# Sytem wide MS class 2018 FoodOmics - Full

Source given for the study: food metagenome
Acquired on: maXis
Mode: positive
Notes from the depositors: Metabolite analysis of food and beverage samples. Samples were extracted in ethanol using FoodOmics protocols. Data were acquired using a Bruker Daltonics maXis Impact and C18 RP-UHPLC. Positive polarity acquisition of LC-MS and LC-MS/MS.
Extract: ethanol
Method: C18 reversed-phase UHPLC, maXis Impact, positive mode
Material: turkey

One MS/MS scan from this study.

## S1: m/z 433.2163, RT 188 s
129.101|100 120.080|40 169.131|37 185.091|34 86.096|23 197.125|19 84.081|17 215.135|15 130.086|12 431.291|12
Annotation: By mass alone: 86.096 C5H12N+, 84.081 C5H10N+. Possible markers: 86.096 (leucine or isoleucine immonium), 84.081 (lysine or pipecolate immonium).
